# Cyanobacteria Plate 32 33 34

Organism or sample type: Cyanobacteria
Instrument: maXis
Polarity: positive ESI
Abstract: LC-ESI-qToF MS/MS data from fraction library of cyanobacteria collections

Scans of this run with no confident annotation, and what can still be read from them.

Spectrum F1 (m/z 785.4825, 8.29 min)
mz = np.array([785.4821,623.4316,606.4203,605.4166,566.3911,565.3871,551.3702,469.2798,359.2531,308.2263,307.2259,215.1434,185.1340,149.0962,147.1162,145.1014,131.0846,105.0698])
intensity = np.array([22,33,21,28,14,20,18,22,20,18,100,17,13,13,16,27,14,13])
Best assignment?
Losses from the precursor: C6H10O5 to 623.4316, C6H12O6 to 605.4166. Low-mass fragments fit 147.1162 C11H15+, 145.1014 C11H13+, 105.0698 C8H9+.

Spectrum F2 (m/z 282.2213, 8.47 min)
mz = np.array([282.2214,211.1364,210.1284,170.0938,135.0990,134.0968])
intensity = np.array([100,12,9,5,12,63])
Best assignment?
Tentatively N-phenyl-4-(2,4,4-trimethylpentan-2-yl)aniline, CC(C)(C)CC(C)(C)c1ccc(Nc2ccccc2)cc1 (C20H27N, [M+H]+).
Peak assignments: 134.0968: C9H12N+ (C11H16 lost) | 210.1284: C15H16N+ (C5H12 lost) | 211.1364: C15H17N+• | 282.2214: precursor
Possible structures for C20H27N [M+H]+ (probability): N-phenyl-4-(2,4,4-trimethylpentan-2-yl)aniline, CC(C)(C)CC(C)(C)c1ccc(Nc2ccccc2)cc1 0.58 | DBDPA, CC(C)(C)c1ccc(Nc2ccc(C(C)(C)C)cc2)cc1 0.10 | 4-(2-methylheptan-2-yl)-N-phenylaniline, CCCCCC(C)(C)c1ccc(Nc2ccccc2)cc1 0.06 | other 0.26

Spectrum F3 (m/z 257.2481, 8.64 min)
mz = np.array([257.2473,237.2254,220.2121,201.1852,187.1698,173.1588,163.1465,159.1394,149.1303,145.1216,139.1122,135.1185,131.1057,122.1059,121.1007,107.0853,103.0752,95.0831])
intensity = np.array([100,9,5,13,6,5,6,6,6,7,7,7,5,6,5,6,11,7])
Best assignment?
C16H33O2+; most likely C16H32O2 as [M+H]+. No structure assigned.

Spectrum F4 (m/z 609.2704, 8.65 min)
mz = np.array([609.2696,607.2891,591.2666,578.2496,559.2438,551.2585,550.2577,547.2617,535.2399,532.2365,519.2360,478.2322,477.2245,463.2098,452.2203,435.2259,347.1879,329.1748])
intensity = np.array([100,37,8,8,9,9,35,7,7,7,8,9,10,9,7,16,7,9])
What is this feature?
Best ion formula, uncertain: C35H37N4O6+.

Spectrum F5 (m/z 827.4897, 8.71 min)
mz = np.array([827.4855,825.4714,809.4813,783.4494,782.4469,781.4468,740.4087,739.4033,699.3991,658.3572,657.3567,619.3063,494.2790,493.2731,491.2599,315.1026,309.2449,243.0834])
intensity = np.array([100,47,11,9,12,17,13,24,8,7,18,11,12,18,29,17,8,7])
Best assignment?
Losses from the precursor: H2O to 809.4813, C2H6O to 781.4468.

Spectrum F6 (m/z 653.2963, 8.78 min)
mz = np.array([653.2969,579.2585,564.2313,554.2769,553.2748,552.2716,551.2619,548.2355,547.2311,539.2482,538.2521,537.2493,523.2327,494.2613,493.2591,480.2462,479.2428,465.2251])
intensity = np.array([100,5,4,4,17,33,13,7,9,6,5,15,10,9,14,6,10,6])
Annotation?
C37H41N4O7+; most likely C37H40N4O7 as [M+H]+. No structure assigned.
Peak assignments: 523.2327: C31H31N4O4+ (C6H10O3 lost) | 537.2493: C32H33N4O4+ (C5H8O3 lost) | 539.2482: C28H35N4O7+ (C9H6 lost) | 548.2355: C30H34N3O7+ (C7H7N lost) | 564.2313: C37H30N3O3+ (H11NO4 lost) | 579.2585: C34H35N4O5+ (C3H6O2 lost) | 653.2969: precursor

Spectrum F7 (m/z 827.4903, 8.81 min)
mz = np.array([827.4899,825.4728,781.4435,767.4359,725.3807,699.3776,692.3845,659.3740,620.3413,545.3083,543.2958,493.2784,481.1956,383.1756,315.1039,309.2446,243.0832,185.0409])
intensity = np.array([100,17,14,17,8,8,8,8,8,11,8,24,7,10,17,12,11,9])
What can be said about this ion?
Losses from the precursor: C2H6O to 781.4435.

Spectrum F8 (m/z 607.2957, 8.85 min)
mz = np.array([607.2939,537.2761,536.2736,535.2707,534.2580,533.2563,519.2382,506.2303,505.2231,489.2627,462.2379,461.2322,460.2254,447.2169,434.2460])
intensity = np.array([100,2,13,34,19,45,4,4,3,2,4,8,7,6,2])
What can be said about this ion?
Best ion formula, uncertain: C36H39N4O5+. This ion alone may not settle the call.
Peak assignments: 505.2231: C31H29N4O3+ (C5H10O2 lost) | 506.2303: C33H32NO4+ (C3H7N3O lost) | 519.2382: C32H31N4O3+ (C4H8O2 lost) | 533.2563: C33H33N4O3+ (C3H6O2 lost) | 535.2707: C33H35N4O3+ (C3H4O2 lost) | 607.2939: precursor

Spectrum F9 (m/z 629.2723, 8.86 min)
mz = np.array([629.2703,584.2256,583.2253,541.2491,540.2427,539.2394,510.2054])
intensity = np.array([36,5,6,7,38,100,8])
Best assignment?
C36H38N4NaO5+; most likely C36H38N4O5 as [M+Na]+. No structure assigned.
Peak assignments: 539.2394: C33H32N4NaO2+ (C3H6O3 lost) | 629.2703: precursor

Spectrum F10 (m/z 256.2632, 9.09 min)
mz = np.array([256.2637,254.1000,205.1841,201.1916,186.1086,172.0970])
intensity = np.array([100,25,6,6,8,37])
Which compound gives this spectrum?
Best ion formula, uncertain: C16H34NO+.

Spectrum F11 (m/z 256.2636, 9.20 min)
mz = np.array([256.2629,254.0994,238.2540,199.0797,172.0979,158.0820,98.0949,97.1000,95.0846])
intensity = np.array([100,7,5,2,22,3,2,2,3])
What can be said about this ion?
Best ion formula, uncertain: C16H34NO+.

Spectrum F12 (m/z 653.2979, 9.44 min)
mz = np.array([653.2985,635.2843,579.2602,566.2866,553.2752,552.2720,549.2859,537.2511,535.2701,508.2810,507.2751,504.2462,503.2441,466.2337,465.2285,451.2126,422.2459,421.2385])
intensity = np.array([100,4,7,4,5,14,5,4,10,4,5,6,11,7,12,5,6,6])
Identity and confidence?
C37H41N4O7+; most likely C37H40N4O7 as [M+H]+. No structure assigned.
Peak assignments: 466.2337: C26H32N3O5+ (C11H9NO2 lost) | 537.2511: C32H33N4O4+ (C5H8O3 lost) | 579.2602: C34H35N4O5+ (C3H6O2 lost) | 635.2843: C37H39N4O6+ (H2O lost) | 653.2985: precursor

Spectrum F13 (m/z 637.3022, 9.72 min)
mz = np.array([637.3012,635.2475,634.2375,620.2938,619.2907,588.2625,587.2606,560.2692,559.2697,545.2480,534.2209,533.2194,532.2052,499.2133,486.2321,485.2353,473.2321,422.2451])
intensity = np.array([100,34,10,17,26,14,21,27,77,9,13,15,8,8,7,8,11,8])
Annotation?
C37H41N4O6+; most likely C37H40N4O6 as [M+H]+. No structure assigned. This scan alone may not settle the call.
Peak assignments: 499.2133: C31H31O6+ (C6H10N4 lost) | 533.2194: C32H29N4O4+ (C5H12O2 lost) | 534.2209: C36H28N3O2+ (CH13NO4 lost) | 545.2480: C31H35N3O6+• | 559.2697: C35H35N4O3+ (C2H6O3 lost) | 560.2692: C36H36N2O4+• | 619.2907: C37H39N4O5+ (H2O lost) | 637.3012: precursor
Possible structures for C37H40N4O6 [M+H]+ (probability): C=Cc1c(C)c2cc3[nH]c(cc4nc(c(CC(=O)OC)c5nc(cc1[nH]2)C(C)=C5C(=O)OC)C(CCC(=O)OC)C4C)c(C)c3C=C 0.30 | C=Cc1cc2cc3[nH]c(cc4nc(cc5nc(cc1[nH]2)C(C)=C5CCC(=O)OC)C(CCC(=O)OC)=C4C)c(C)c3CCC(=O)OC 0.03 | other 0.67

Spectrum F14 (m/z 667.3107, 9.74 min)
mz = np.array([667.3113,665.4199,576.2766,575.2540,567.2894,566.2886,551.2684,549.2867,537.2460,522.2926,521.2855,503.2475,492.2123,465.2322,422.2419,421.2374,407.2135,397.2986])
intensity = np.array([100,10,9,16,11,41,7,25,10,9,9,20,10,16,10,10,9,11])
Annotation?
C38H43N4O7+; most likely C38H42N4O7 as [M+H]+. No structure assigned. This scan alone may not settle the call.
Peak assignments: 407.2135: C28H27N2O+ | 422.2419: C25H32N3O3+ | 465.2322: C22H33N4O7+ | 492.2123: C27H30N3O6+ (C11H13NO lost) | 551.2684: C33H35N4O4+ (C5H8O3 lost) | 575.2540: C36H35N2O5+ (C2H8N2O2 lost) | 576.2766: C37H38NO5+ (CH5N3O2 lost) | 667.3113: precursor
Possible structures for C38H42N4O7 [M+H]+ (probability): C=Cc1c(C)c2cc3nc(c4c5nc(cc6[nH]c(cc1[nH]2)c(C)c6CC)C(C)=C5C(=O)OC4(O)C(=O)OCC)C(CCC(=O)OCC)C3C 0.36 | COC(=O)CCC1=C(C)C2=NC1=CC1=NC(=Cc3[nH]c(c(=C(C)O)c3C)=CC3=NC(=C2)C(CCC(=O)OC)=C3C)C(C)=C1CCC(=O)OC 0.05 | CCOC(=O)CC(O)=c1c(C)c2[nH]c1=CC1=NC(=CC3=NC(=CC4=NC(=C2)C(C)=C4CCC(=O)OC)C(CCC(=O)OC)=C3C)C(C)=C1C 0.03 | other 0.56

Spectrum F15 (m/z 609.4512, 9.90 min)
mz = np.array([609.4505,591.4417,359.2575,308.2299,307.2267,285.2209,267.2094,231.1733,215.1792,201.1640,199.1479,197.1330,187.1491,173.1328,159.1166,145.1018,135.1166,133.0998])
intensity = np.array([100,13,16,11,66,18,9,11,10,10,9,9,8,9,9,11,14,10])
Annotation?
Best ion formula, uncertain: C39H61O5+.
Peak assignments: 135.1166: C10H15+ | 145.1018: C11H13+ | 159.1166: C12H15+ | 173.1328: C13H17+ | 187.1491: C14H19+ | 197.1330: C15H17+ | 199.1479: C15H19+ | 201.1640: C15H21+ | 215.1792: C16H23+ | 231.1733: C16H23O+ | 267.2094: C20H27+ | 285.2209: C20H29O+ | 307.2267: C19H31O3+ | 359.2575: C23H35O3+ | 591.4417: C39H59O4+ (H2O lost) | 609.4505: precursor

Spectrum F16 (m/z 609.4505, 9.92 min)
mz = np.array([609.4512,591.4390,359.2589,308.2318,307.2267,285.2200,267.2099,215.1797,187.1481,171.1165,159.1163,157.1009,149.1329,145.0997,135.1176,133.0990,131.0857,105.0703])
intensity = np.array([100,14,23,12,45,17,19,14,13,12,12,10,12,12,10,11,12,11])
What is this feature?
Best ion formula, uncertain: C39H61O5+.
Peak assignments: 105.0703: C8H9+ | 131.0857: C10H11+ | 135.1176: C10H15+ | 149.1329: C11H17+ | 157.1009: C12H13+ | 159.1163: C12H15+ | 171.1165: C13H15+ | 187.1481: C14H19+ | 215.1797: C16H23+ | 267.2099: C20H27+ | 285.2200: C20H29O+ | 307.2267: C19H31O3+ | 359.2589: C23H35O3+ | 591.4390: C39H59O4+ (H2O lost) | 609.4512: precursor

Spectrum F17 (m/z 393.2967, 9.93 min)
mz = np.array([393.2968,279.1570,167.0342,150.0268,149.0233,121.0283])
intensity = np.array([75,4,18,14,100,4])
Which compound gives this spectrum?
C22H42NaO4+; most likely C22H42O4 as [M+Na]+. No structure assigned.

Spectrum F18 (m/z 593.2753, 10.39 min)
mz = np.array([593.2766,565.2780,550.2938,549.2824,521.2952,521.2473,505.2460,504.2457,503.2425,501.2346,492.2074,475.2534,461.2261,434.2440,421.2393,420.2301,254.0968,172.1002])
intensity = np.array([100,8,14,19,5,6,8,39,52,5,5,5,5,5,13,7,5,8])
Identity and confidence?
Losses from the precursor: CO to 565.2780, CO2 to 549.2824.

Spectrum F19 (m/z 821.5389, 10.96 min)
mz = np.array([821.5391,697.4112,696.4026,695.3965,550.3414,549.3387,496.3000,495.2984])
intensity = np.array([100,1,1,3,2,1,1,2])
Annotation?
Best ion formula, uncertain: C46H77O12+. This ion alone may not settle the call.

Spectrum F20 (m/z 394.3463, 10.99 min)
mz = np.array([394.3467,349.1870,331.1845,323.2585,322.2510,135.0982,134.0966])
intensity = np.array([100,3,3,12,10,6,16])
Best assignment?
Tentatively DODPA, CC(C)(C)CC(C)(C)c1ccc(Nc2ccc(C(C)(C)CC(C)(C)C)cc2)cc1 (C28H43N, [M+H]+).
Peak assignments: 134.0966: C9H12N+ | 322.2510: C23H32N+ (C5H12 lost) | 323.2585: C23H33N+• | 394.3467: precursor
Possible structures for C28H43N [M+H]+ (probability): DODPA, CC(C)(C)CC(C)(C)c1ccc(Nc2ccc(C(C)(C)CC(C)(C)C)cc2)cc1 0.69 | CCCCCC(C)(C)c1ccc(Nc2ccc(C(C)(C)CCCCC)cc2)cc1 0.12 | CCC(C)(C)C(C)(C)c1ccc(Nc2ccc(C(C)(C)C(C)(C)CC)cc2)cc1 0.04 | other 0.15

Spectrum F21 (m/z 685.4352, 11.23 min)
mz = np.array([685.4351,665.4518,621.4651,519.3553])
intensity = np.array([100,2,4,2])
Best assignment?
Best ion formula, uncertain: C42H63NaO4P+. This ion alone may not settle the call.

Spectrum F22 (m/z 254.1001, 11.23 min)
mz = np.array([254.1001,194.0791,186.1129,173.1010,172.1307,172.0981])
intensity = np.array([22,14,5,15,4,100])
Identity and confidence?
Best ion formula, uncertain: C10H17NNaO5+. This scan alone may not settle the call.
